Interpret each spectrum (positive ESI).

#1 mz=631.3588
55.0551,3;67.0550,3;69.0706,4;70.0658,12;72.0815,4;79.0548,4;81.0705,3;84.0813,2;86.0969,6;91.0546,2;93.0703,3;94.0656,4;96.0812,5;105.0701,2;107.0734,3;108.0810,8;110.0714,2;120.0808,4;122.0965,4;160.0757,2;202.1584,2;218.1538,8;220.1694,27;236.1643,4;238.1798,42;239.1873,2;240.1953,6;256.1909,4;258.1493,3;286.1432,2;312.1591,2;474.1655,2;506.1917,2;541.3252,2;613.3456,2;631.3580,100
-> By mass alone: 122.0965 C8H12N+, 120.0808 C8H10N+, 108.0810 C7H10N+, 96.0812 C6H10N+, 94.0656 C6H8N+, 93.0703 C7H9+, 91.0546 C7H7+, 86.0969 C5H12N+, 81.0705 C6H9+, 79.0548 C6H7+, 72.0815 C4H10N+, 70.0658 C4H8N+, 69.0706 C5H9+, 67.0550 C5H7+, 55.0551 C4H7+. Tentative formulas, best first: C34H51N2O9+ 0.37. Collision energy 27.5.

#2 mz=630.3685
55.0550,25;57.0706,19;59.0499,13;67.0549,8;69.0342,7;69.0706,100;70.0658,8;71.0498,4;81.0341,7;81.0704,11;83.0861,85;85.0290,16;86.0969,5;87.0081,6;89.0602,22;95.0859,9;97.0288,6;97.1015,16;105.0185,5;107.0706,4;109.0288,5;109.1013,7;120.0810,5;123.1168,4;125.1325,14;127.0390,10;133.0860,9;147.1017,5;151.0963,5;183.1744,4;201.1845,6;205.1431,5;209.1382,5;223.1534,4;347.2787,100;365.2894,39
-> Tentative formulas, best first: C28H56NO14+ 0.57. Under C28H56NO14+: fragment formulas: 365.2894 C19H41O6+, 347.2787 C19H39O5+, 223.1534 C10H23O5+, 209.1382 C9H21O5+, 205.1431 C10H21O4+, 201.1845 C12H25O2+, 183.1744 C12H23O+, 151.0963 C6H15O4+, 147.1017 C7H15O3+, 133.0860 C6H13O3+, 127.0390 C6H7O3+, 125.1325 C9H17+, 123.1168 C9H15+, 109.1013 C8H13+, 109.0288 C6H5O2+, 107.0706 C4H11O3+, 105.0185 C3H5O4+, 97.1015 C7H13+, 97.0288 C5H5O2+, 95.0859 C7H11+, 89.0602 C4H9O2+, 87.0081 C3H3O3+, 85.0290 C4H5O2+, 83.0861 C6H11+, 81.0704 C6H9+, 81.0341 C5H5O+, 69.0706 C5H9+, 69.0342 C4H5O+, 67.0549 C5H7+, 59.0499 C3H7O+, 57.0706 C4H9+, 55.0550 C4H7+. Collision energy 27.5.

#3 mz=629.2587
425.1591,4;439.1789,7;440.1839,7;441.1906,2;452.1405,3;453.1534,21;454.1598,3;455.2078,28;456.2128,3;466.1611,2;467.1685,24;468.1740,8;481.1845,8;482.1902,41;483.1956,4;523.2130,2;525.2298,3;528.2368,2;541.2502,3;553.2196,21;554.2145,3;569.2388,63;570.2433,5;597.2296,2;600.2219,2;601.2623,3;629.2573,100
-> Losses from the precursor: C2H4O2 to 569.2388. Tentative formulas, best first: C27H42N4O11P+ 0.12. Collision energy 27.5.

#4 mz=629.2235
411.1456,8;412.1529,6;413.1606,4;424.1611,3;425.1631,17;426.1685,12;427.1769,4;428.1856,4 C27H26NO4+;438.1218,3;439.1356,24 C31H19O3+;440.1917,8;441.1925,43;452.1431,4;453.1535,25;454.1564,6;467.1714,28 C27H23N4O4+;468.1786,25;469.1879,12;481.1462,11 C24H23N3O8+•;484.2179,4;496.1709,11 C25H26N3O8+;500.2058,6;513.2200,6;541.2080,47 C30H29N4O6+ (C3H4O3 lost);569.2026,100 C31H29N4O7+ (C2H4O2 lost);570.2053,4;597.1976,32 C32H29N4O8+ (CH4O lost);601.2287,15 C32H33N4O8+ (CO lost);629.2233,95 C33H33N4O9+ (precursor)
-> Best ion formula, uncertain: C33H33N4O9+. Collision energy 27.5.

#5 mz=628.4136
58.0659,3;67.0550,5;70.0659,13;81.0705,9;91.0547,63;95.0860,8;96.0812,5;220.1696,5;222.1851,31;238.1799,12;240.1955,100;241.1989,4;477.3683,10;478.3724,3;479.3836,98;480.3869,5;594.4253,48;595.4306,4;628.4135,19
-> Losses from the precursor: H2S to 594.4253. By mass alone: 95.0860 C7H11+, 91.0547 C7H7+, 81.0705 C6H9+, 70.0659 C4H8N+, 67.0550 C5H7+. Collision energy 27.5.

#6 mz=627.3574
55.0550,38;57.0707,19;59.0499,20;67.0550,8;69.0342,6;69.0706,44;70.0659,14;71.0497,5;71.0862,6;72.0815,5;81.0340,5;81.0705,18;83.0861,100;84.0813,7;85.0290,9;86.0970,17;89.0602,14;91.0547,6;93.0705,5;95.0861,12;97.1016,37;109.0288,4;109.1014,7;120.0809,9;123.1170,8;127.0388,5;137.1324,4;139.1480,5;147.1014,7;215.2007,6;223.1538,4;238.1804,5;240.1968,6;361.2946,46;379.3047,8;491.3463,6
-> By mass alone: 123.1170 C9H15+, 120.0809 C8H10N+, 109.1014 C8H13+, 97.1016 C7H13+, 95.0861 C7H11+, 91.0547 C7H7+, 89.0602 C4H9O2+, 86.0970 C5H12N+, 85.0290 C4H5O2+, 84.0813 C5H10N+, 83.0861 C6H11+, 81.0705 C6H9+, 71.0862 C5H11+, 70.0659 C4H8N+, 69.0706 C5H9+, 69.0342 C4H5O+, 67.0550 C5H7+, 59.0499 C3H7O+, 57.0707 C4H9+, 55.0550 C4H7+. Collision energy 27.5.

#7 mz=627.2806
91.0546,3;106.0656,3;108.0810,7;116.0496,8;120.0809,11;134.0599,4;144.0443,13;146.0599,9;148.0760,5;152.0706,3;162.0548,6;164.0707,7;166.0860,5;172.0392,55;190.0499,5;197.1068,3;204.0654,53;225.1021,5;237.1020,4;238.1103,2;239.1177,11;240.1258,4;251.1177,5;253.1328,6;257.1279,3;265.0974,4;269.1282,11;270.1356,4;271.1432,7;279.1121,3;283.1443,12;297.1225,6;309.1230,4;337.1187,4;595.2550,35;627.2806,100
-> Losses from the precursor: CH4O to 595.2550. By mass alone: 120.0809 C8H10N+, 116.0496 C8H6N+, 108.0810 C7H10N+, 106.0656 C7H8N+, 91.0546 C7H7+. Collision energy 27.5.

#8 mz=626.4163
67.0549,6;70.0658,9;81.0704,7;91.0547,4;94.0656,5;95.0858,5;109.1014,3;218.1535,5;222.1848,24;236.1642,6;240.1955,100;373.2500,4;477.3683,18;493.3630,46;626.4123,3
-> By mass alone: 95.0858 C7H11+, 81.0704 C6H9+, 70.0658 C4H8N+, 67.0549 C5H7+. Tentative formulas, best first: C36H56N3O6+ 0.11. Collision energy 27.5.

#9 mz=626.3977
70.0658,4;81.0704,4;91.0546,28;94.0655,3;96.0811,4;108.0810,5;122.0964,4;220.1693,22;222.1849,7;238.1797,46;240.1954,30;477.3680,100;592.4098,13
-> Losses from the precursor: H2S to 592.4098. By mass alone: 91.0546 C7H7+. Collision energy 27.5.

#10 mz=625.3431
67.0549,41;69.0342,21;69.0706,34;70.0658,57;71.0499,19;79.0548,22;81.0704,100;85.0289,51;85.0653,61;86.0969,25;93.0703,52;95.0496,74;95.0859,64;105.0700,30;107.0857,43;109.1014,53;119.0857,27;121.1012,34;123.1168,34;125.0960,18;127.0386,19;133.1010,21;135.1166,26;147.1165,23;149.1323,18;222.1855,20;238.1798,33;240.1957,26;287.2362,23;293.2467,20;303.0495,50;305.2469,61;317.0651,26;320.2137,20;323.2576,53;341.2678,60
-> By mass alone: 149.1323 C11H17+, 147.1165 C11H15+, 135.1166 C10H15+, 133.1010 C10H13+, 123.1168 C9H15+, 121.1012 C9H13+, 119.0857 C9H11+, 109.1014 C8H13+, 107.0857 C8H11+, 105.0700 C8H9+, 95.0859 C7H11+, 95.0496 C6H7O+, 93.0703 C7H9+, 86.0969 C5H12N+, 85.0653 C5H9O+, 85.0289 C4H5O2+, 81.0704 C6H9+, 79.0548 C6H7+, 71.0499 C4H7O+, 70.0658 C4H8N+, 69.0706 C5H9+, 69.0342 C4H5O+, 67.0549 C5H7+. Collision energy 27.5.

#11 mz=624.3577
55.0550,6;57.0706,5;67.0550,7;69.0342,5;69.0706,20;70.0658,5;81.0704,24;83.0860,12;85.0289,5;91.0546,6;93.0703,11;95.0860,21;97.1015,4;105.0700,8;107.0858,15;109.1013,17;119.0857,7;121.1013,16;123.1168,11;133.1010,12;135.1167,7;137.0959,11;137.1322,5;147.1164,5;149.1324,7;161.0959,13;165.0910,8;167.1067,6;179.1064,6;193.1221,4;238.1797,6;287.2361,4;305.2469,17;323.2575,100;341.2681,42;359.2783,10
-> Tentative formulas, best first: C29H54NO13+ 0.71. Under C29H54NO13+: assigned ions: 359.2783 C20H39O5+, 341.2681 C20H37O4+, 323.2575 C20H35O3+, 305.2469 C20H33O2+, 287.2361 C20H31O+, 238.1797 C14H24NO2+, 193.1221 C12H17O2+, 179.1064 C11H15O2+, 167.1067 C10H15O2+, 165.0910 C10H13O2+, 161.0959 C11H13O+, 149.1324 C11H17+, 147.1164 C11H15+, 137.1322 C10H17+, 137.0959 C9H13O+, 135.1167 C10H15+, 133.1010 C10H13+, 123.1168 C9H15+, 121.1013 C9H13+, 119.0857 C9H11+, 109.1013 C8H13+, 107.0858 C8H11+, 105.0700 C8H9+, 97.1015 C7H13+, 95.0860 C7H11+, 93.0703 C7H9+, 91.0546 C7H7+, 85.0289 C4H5O2+, 83.0860 C6H11+, 81.0704 C6H9+, 69.0706 C5H9+, 69.0342 C4H5O+, 67.0550 C5H7+, 57.0706 C4H9+, 55.0550 C4H7+. Collision energy 27.5.

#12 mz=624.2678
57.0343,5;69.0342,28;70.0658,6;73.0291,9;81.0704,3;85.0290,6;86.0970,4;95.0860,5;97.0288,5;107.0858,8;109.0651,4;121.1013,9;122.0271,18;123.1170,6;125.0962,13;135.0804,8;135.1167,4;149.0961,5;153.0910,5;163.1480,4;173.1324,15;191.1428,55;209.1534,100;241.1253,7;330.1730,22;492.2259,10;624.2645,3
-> By mass alone: 173.1324 C13H17+, 123.1170 C9H15+, 121.1013 C9H13+, 107.0858 C8H11+, 97.0288 C5H5O2+, 85.0290 C4H5O2+, 73.0291 C3H5O2+, 70.0658 C4H8N+, 69.0342 C4H5O+. Collision energy 27.5.

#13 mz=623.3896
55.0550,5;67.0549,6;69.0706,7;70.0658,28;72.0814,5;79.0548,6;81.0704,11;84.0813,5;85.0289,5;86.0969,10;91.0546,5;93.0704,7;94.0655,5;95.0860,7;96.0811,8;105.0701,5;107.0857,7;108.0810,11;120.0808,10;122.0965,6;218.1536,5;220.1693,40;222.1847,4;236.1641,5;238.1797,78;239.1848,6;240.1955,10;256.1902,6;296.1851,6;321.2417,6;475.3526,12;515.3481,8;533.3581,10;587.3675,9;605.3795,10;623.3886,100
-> Losses from the precursor: H2O to 605.3795. Tentative formulas, best first: C33H55N2O9+ 0.53. If right, neutral C33H54N2O9, [M+H]+. Under C33H55N2O9+: peaks explained: 605.3795 C33H53N2O8+, 587.3675 C33H51N2O7+, 533.3581 C30H49N2O6+, 515.3481 C30H47N2O5+, 475.3526 C28H47N2O4+, 321.2417 C20H33O3+, 296.1851 C16H26NO4+, 256.1902 C14H26NO3+, 240.1955 C14H26NO2+, 238.1797 C14H24NO2+, 236.1641 C14H22NO2+, 222.1847 C14H24NO+, 220.1693 C14H22NO+, 218.1536 C14H20NO+, 122.0965 C8H12N+, 120.0808 C8H10N+, 108.0810 C7H10N+, 107.0857 C8H11+, 105.0701 C8H9+, 96.0811 C6H10N+, 95.0860 C7H11+, 94.0655 C6H8N+, 93.0704 C7H9+, 91.0546 C7H7+, 86.0969 C5H12N+, 85.0289 C4H5O2+, 84.0813 C5H10N+, 81.0704 C6H9+, 79.0548 C6H7+, 72.0814 C4H10N+, 70.0658 C4H8N+, 69.0706 C5H9+, 67.0549 C5H7+, 55.0550 C4H7+. Collision energy 27.5.

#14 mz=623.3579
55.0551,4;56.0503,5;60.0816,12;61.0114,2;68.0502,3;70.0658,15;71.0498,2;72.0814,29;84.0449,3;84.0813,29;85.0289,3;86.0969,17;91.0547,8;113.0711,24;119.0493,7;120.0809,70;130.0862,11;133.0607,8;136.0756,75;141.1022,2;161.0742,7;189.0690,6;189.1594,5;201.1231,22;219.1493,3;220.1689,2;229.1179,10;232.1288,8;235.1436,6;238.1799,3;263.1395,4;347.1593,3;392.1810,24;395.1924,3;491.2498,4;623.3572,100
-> By mass alone: 120.0809 C8H10N+, 113.0711 C5H9N2O+, 91.0547 C7H7+, 86.0969 C5H12N+, 84.0813 C5H10N+, 72.0814 C4H10N+, 70.0658 C4H8N+, 60.0816 C3H10N+, 56.0503 C3H6N+. Collision energy 27.5.

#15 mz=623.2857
57.0707,1 C4H9+;85.1017,1 C6H13+;391.1912,1;403.1928,2;405.2094,2;415.1918,1;417.2116,1;419.2292,3 C21H31N4O5+;429.2098,1;430.1742,1 C34H22+•;431.1841,2;431.2339,1 C27H31N2O3+;433.2010,4;443.1808,1;444.1956,2 C31H26NO2+;445.1996,5;446.2094,3 C26H28N3O4+;447.2186,4;448.2265,1 C31H30NO2+;458.2082,5 C27H28N3O4+;459.2162,4 C29H31O5+;460.2261,4;461.1963,1;463.2140,1;473.2333,1;476.2177,1 C27H30N3O5+;477.2273,2;505.2214,2 C28H31N3O6+•;518.2276,3 C29H32N3O6+;532.2471,1;533.2556,6 C33H33N4O3+ (C3H6O3 lost);535.2763,2;545.2510,3 C31H35N3O6+•;563.2651,9 C34H35N4O4+ (C2H4O2 lost);605.2760,10 C36H37N4O5+ (H2O lost);623.2859,100 C36H39N4O6+ (precursor)
-> Likely formula C36H38N4O6 ([M+H]+, ion C36H39N4O6+). Collision energy 27.5.

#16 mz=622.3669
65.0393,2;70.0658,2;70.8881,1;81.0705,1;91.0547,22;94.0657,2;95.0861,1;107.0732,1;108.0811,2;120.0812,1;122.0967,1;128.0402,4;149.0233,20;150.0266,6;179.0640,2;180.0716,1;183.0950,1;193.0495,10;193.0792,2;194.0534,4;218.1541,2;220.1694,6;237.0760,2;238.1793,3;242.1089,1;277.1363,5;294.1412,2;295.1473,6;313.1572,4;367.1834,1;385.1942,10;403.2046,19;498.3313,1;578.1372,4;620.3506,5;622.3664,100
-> By mass alone: 122.0967 C8H12N+, 108.0811 C7H10N+, 94.0657 C6H8N+, 91.0547 C7H7+, 70.0658 C4H8N+, 65.0393 C5H5+. Collision energy 27.5.

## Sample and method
Organism listed for the study: Carica papaya
Acquired on: Q Exactive
Project: Reference metabolome of Carica papaya, several tissues, redundant spectra removed
